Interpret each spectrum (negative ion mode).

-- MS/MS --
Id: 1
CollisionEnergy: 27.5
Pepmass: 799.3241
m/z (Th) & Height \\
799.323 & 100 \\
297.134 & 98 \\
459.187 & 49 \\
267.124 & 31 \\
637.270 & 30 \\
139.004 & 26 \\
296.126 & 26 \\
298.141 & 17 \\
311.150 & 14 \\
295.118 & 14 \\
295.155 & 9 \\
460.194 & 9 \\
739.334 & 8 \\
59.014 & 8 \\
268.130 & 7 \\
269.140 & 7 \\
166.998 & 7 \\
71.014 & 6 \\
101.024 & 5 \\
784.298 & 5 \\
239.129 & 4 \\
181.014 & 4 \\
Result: Precursor loses C6H10O5 to 637.270. By mass alone: 101.024 C4H5O3-, 71.014 C3H3O2-, 59.014 C2H3O2-.

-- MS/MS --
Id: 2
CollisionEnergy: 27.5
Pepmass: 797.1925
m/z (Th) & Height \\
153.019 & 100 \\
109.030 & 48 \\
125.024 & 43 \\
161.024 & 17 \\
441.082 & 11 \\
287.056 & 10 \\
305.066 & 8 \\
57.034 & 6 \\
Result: By mass alone: 125.024 C6H5O3-, 109.030 C6H5O2-, 57.034 C3H5O-.

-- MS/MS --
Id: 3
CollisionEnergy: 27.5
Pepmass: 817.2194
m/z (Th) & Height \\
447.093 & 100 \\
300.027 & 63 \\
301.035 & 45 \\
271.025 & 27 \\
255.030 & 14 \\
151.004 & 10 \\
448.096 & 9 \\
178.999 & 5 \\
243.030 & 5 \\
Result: C38H41O20-; most likely C36H38O18 as [M+CH3COO]-. No structure assigned. (p = 0.74).
Peak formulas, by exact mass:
- 243.030 C13H7O5-
- 300.027 C15H8O7-•
- 301.035 C15H9O7-
- 447.093 C21H19O11-

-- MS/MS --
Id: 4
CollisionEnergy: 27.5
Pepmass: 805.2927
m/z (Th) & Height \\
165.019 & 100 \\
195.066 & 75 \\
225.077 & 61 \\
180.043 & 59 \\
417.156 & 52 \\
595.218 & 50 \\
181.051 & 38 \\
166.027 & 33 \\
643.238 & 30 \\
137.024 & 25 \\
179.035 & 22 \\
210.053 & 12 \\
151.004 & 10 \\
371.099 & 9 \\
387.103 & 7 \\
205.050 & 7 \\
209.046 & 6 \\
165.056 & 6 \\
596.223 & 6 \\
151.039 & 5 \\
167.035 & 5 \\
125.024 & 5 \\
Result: [M-H]- of C39H50O18; a weak lead is COc1cc(C(O)C(CO)Oc2c(OC)cc(C3OCC4C(c5cc(OC)c(OC6OC(CO)C(O)C(O)C6O)c(OC)c5)OCC34)cc2OC)cc(OC)c1O or something close to it. (p = 0.52).
Peak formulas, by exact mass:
- 125.024 C6H5O3-
- 137.024 C7H5O3-
- 151.039 C8H7O3-
- 165.019 C8H5O4-
- 165.056 C9H9O3-
- 166.027 C8H6O4-•
- 167.035 C8H7O4-
- 179.035 C9H7O4-
- 180.043 C9H8O4-•
- 181.051 C9H9O4-
- 195.066 C10H11O4-
- 205.050 C11H9O4-
- 209.046 C10H9O5-
- 210.053 C10H10O5-•
- 225.077 C11H13O5-
- 371.099 C16H19O10-
- 387.103 C27H15O3-
- 417.156 C22H25O8-
- 595.218 C32H35O11-
- 643.238 C33H39O13-

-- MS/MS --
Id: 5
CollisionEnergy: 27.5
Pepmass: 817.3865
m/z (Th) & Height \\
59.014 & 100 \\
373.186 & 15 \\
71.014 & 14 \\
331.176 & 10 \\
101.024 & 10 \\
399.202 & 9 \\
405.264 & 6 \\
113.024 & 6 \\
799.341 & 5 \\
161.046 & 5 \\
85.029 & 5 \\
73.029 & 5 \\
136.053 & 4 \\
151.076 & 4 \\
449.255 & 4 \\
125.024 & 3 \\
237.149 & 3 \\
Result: Best ion formula, uncertain: C39H61O18-. (p = 0.84).
Peak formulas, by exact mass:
- 59.014 C2H3O2-
- 71.014 C3H3O2-
- 73.029 C3H5O2-
- 85.029 C4H5O2-
- 101.024 C4H5O3-
- 113.024 C5H5O3-
- 161.046 C6H9O5-
- 331.176 C16H27O7-
- 373.186 C18H29O8-
- 399.202 C20H31O8-
- 405.264 C24H37O5-

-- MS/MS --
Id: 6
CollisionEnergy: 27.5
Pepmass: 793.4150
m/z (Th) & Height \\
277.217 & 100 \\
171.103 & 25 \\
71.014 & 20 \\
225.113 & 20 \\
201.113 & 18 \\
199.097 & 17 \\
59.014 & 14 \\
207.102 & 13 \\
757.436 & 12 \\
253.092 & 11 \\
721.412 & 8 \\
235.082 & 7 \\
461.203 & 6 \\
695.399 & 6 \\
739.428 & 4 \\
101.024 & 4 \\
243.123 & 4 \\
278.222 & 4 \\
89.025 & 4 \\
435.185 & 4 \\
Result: By mass alone: 171.103 C9H15O3-, 71.014 C3H3O2-, 59.014 C2H3O2-.

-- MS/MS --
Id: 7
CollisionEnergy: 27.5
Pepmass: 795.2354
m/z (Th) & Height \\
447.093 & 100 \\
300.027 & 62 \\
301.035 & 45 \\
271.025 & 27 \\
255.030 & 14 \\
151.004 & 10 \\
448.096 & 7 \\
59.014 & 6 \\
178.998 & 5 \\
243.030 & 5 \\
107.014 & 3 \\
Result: Best ion formula, uncertain: C36H43O20-. (p = 0.51).
Peak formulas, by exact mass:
- 59.014 C2H3O2-
- 243.030 C13H7O5-
- 300.027 C15H8O7-•
- 301.035 C15H9O7-
- 447.093 C21H19O11-

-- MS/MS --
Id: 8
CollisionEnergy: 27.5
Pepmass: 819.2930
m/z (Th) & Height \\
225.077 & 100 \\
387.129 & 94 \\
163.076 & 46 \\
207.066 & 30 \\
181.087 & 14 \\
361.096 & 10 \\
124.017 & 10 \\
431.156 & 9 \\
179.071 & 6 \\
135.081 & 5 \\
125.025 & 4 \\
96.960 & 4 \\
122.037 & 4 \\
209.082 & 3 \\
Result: Best ion formula, uncertain: C36H51O21-. (p = 0.63).
Peak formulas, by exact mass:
- 124.017 C6H4O3-•
- 125.025 C6H5O3-
- 135.081 C9H11O-
- 163.076 C10H11O2-
- 179.071 C10H11O3-
- 181.087 C10H13O3-
- 207.066 C11H11O4-
- 225.077 C11H13O5-
- 387.129 C17H23O10-
- 431.156 C19H27O11-

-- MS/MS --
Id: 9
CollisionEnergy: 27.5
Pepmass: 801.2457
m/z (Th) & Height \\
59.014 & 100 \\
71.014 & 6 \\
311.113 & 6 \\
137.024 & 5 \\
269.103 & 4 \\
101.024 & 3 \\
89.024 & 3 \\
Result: Best ion formula, uncertain: C35H45O21-. (p = 0.81).
Peak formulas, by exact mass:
- 59.014 C2H3O2-
- 71.014 C3H3O2-
- 137.024 C7H5O3-
- 311.113 C15H19O7-

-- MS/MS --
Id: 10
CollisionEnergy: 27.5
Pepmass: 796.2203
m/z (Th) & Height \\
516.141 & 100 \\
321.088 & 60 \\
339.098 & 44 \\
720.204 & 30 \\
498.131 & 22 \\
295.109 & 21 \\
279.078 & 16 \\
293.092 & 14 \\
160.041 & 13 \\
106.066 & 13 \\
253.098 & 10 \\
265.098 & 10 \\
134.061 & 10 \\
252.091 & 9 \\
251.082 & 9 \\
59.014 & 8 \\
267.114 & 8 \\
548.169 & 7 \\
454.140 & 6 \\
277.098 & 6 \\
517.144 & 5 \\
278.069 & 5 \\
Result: By mass alone: 106.066 C7H8N-, 59.014 C2H3O2-.

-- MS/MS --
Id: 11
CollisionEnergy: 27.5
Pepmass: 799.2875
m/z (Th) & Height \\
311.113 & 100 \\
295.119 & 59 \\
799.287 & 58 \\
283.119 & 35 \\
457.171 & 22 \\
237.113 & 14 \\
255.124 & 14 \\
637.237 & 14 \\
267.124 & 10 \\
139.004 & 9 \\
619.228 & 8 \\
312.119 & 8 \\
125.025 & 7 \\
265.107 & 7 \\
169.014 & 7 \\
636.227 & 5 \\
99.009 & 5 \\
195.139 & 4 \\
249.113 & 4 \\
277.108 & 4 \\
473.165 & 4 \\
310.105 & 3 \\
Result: By mass alone: 125.025 C6H5O3-, 99.009 C4H3O3-.

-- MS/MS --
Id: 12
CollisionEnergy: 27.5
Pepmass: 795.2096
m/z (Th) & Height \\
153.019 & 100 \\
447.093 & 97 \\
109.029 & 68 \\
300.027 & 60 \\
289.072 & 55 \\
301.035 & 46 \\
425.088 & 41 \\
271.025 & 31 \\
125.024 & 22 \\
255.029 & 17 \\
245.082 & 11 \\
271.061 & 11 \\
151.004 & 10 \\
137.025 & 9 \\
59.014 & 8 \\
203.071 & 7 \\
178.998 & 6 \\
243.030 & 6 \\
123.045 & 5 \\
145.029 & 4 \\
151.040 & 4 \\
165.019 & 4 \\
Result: By mass alone: 125.024 C6H5O3-, 109.029 C6H5O2-, 59.014 C2H3O2-.

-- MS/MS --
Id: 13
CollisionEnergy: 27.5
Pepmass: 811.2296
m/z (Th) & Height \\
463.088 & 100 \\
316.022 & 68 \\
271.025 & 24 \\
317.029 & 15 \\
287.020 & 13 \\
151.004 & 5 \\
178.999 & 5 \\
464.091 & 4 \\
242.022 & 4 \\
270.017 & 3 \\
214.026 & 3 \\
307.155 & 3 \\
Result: C36H43O21-; most likely C36H44O21 as [M-H]-. No structure assigned. Likely class: Flavonoids. (p = 0.79).
Peak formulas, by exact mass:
- 316.022 C15H8O8-•
- 463.088 C21H19O12-

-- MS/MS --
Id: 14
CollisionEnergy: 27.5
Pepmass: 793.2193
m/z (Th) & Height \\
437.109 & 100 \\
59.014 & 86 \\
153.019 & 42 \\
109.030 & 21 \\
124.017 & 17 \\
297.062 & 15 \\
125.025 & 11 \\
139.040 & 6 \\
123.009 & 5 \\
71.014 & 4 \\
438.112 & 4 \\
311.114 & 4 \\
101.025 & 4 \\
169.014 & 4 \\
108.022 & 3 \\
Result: Best ion formula, uncertain: C36H41O20-. (p = 0.60).
Peak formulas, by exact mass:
- 59.014 C2H3O2-
- 71.014 C3H3O2-
- 109.030 C6H5O2-
- 124.017 C6H4O3-•
- 125.025 C6H5O3-
- 139.040 C7H7O3-
- 153.019 C7H5O4-
- 297.062 C13H13O8-
- 311.114 C15H19O7-
- 437.109 C20H21O11-

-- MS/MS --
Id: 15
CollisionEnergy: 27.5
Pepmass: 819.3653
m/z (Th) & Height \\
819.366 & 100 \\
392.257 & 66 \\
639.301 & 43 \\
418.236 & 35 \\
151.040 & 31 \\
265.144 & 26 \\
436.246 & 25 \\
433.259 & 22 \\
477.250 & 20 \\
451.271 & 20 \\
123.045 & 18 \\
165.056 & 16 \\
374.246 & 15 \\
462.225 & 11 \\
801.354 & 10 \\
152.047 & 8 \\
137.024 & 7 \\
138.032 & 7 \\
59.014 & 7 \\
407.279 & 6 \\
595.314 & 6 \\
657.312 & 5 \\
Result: Best ion formula, uncertain: C38H59O19-. (p = 0.81).
Peak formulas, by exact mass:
- 59.014 C2H3O2-
- 123.045 C7H7O2-
- 137.024 C7H5O3-
- 138.032 C7H6O3-•
- 151.040 C8H7O3-
- 152.047 C8H8O3-•
- 165.056 C9H9O3-
- 265.144 C15H21O4-
- 374.246 C23H34O4-•
- 392.257 C23H36O5-•
- 418.236 C24H34O6-•
- 433.259 C25H37O6-
- 436.246 C24H36O7-•
- 451.271 C25H39O7-
- 462.225 C25H34O8-•
- 477.250 C26H37O8-
- 595.314 C31H47O11-
- 639.301 C32H47O13-
- 657.312 C32H49O14-
- 801.354 C38H57O18- (loss of H2O)
- 819.366 C38H59O19- precursor

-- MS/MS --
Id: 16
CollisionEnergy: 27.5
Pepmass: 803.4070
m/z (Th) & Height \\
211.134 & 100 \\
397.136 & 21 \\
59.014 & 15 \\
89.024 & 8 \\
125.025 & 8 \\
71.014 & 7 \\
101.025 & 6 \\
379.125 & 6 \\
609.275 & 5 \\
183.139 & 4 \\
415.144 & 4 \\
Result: C39H63O17-; most likely C39H64O17 as [M-H]-. No structure assigned. (p = 0.86).
Peak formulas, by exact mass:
- 59.014 C2H3O2-
- 71.014 C3H3O2-
- 89.024 C3H5O3-
- 101.025 C4H5O3-
- 125.025 C6H5O3-
- 183.139 C11H19O2-
- 211.134 C12H19O3-
- 379.125 C15H23O11-
- 397.136 C15H25O12-

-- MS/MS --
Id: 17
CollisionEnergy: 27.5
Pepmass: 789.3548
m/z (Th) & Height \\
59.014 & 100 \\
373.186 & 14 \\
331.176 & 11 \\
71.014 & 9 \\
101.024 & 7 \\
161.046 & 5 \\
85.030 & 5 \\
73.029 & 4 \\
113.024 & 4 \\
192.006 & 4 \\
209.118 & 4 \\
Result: C37H57O18-; most likely C36H56O16 as [M+HCOO]-. No structure assigned. (p = 0.84).
Peak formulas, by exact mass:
- 59.014 C2H3O2-
- 71.014 C3H3O2-
- 73.029 C3H5O2-
- 85.030 C4H5O2-
- 101.024 C4H5O3-
- 113.024 C5H5O3-
- 161.046 C6H9O5-
- 331.176 C16H27O7-
- 373.186 C18H29O8-

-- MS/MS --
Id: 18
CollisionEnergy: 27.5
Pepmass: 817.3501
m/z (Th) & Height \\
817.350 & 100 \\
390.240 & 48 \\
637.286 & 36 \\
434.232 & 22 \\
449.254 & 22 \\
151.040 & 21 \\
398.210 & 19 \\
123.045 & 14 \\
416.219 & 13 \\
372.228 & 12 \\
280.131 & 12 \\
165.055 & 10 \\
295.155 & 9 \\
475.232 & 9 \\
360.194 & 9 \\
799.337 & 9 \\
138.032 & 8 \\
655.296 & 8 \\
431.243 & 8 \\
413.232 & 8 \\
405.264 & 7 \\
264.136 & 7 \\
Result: Precursor loses C6H10O5 to 655.296, C6H12O6 to 637.286. By mass alone: 123.045 C7H7O2-.

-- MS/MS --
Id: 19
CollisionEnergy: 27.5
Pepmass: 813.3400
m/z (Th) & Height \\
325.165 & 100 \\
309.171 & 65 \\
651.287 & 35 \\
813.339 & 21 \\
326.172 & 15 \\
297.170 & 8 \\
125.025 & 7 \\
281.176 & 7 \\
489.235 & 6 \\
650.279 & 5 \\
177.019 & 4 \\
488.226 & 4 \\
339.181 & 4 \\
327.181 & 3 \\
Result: Precursor loses C6H10O5 to 651.287. By mass alone: 125.025 C6H5O3-.

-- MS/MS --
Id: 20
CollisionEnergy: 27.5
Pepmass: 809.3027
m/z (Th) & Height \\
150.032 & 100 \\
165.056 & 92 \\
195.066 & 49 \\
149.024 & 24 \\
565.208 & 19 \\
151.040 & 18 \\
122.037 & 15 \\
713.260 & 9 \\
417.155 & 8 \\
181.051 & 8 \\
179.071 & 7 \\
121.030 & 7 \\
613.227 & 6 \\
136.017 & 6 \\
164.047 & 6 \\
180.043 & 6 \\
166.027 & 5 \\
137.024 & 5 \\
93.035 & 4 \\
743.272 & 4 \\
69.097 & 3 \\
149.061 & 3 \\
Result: [M-H]- of C42H50O16; a weak lead is COc1cc(C(O)C(CO)Oc2c(OC)cc(C3OCC4C(c5cc(OC)c(OC(CO)C(O)c6ccc(O)c(OC)c6)c(OC)c5)OCC34)cc2OC)ccc1O or something close to it. (p = 0.52).
Peak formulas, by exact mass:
- 93.035 C6H5O-
- 121.030 C7H5O2-
- 122.037 C7H6O2-•
- 137.024 C7H5O3-
- 149.024 C8H5O3-
- 150.032 C8H6O3-•
- 151.040 C8H7O3-
- 165.056 C9H9O3-
- 179.071 C10H11O3-
- 181.051 C9H9O4-
- 195.066 C10H11O4-
- 417.155 C22H25O8-
- 565.208 C31H33O10-
- 613.227 C32H37O12-
- 713.260 C40H41O12- (loss of C2H8O4)
- 743.272 C41H43O13- (loss of CH6O3)
Chance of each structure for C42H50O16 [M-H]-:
- COc1cc(C(O)C(CO)Oc2c(OC)cc(C3OCC4C(c5cc(OC)c(OC(CO)C(O)c6ccc(O)c(OC)c6)c(OC)c5)OCC34)cc2OC)ccc1O 17%
- COc1cc(C(O)C(CO)Oc2ccc(C(O)C(CO)Oc3c(OC)cc(C4OCC5C(c6cc(OC)c(O)c(OC)c6)OCC45)cc3OC)cc2OC)ccc1O 8%
- COc1cc(C(O)C(CO)Oc2c(OC)cc(C3OCC4C(c5cc(OC)c(OC(CO)C(O)c6cccc(O)c6OC)c(OC)c5)OCC34)cc2OC)ccc1O 3%
- other 72%

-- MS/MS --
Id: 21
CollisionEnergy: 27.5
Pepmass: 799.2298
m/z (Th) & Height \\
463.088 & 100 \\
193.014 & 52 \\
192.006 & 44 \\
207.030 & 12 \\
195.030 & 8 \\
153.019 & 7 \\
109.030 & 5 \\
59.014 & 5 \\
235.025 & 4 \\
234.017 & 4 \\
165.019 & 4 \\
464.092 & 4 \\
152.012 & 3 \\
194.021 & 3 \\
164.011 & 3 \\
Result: Best ion formula, uncertain: C35H43O21-. (p = 0.90).
Peak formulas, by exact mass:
- 59.014 C2H3O2-
- 109.030 C6H5O2-
- 153.019 C7H5O4-
- 193.014 C9H5O5-
- 195.030 C9H7O5-
- 207.030 C10H7O5-
- 235.025 C11H7O6-
- 463.088 C21H19O12-

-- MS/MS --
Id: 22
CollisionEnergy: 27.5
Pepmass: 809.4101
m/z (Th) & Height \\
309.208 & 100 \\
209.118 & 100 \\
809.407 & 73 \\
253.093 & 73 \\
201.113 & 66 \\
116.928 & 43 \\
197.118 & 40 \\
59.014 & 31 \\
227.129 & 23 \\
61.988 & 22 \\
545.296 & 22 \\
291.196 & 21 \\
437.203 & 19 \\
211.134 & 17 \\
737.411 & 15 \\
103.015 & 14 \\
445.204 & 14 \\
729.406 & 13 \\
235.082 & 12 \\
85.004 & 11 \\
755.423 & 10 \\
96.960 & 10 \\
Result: By mass alone: 59.014 C2H3O2-.

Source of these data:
Species named by the depositors: Ardisia japonica
Instrument: Q Exactive
Study: Reference metabolome of Ardisia japonica, several tissues, redundant spectra removed
